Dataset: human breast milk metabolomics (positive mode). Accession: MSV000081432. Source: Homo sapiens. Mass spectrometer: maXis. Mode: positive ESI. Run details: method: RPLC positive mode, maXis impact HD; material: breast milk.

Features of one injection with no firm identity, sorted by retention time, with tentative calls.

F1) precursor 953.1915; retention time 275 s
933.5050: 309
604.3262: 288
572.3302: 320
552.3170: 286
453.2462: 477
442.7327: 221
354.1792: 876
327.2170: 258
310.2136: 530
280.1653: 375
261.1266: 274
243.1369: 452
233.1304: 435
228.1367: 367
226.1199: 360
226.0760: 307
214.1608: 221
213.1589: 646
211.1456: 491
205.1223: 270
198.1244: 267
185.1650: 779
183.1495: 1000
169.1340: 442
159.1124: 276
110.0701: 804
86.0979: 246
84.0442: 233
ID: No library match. Formula: undetermined. Fragments with one fitting formula: 86.0979 C5H12N+.

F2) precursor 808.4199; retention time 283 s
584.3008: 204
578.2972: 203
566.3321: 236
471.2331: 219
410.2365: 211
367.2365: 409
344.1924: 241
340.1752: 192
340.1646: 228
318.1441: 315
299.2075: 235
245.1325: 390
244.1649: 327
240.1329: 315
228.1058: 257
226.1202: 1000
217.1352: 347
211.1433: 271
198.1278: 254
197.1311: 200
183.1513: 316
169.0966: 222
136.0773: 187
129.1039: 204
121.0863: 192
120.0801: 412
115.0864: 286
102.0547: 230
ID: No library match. Formula: undetermined. Fragments with one fitting formula: 129.1039 C6H13N2O+, 115.0864 C5H11N2O+, 102.0547 C4H8NO2+.

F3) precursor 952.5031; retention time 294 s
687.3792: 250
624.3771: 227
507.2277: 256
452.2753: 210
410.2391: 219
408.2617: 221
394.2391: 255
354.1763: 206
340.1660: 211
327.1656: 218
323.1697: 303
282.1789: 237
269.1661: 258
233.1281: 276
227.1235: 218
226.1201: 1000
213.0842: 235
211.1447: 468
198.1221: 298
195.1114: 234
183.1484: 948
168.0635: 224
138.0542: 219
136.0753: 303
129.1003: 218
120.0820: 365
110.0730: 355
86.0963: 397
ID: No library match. Formula: undetermined. Fragments with one fitting formula: 86.0963 C5H12N+.

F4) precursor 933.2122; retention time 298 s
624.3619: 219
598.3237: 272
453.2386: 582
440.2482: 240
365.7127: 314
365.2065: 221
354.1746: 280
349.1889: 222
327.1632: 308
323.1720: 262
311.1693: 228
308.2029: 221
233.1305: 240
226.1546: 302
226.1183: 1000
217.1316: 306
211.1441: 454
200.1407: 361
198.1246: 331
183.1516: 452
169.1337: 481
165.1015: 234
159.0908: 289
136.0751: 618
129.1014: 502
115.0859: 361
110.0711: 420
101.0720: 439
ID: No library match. Formula: undetermined. Fragments with one fitting formula: 115.0859 C5H11N2O+, 101.0720 C4H9N2O+.

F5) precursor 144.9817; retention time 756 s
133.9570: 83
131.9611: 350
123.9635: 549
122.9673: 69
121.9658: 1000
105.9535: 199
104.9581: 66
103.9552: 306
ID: Likely inorganic or metal-containing ion. Confidence 0.80.

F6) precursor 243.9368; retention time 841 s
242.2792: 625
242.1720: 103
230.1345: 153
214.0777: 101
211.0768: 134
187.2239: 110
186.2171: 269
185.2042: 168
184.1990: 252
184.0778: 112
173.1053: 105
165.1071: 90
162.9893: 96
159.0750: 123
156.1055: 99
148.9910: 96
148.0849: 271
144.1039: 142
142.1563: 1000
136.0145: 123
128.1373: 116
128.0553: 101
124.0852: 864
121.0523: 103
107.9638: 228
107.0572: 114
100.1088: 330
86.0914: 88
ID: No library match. Formula: undetermined.
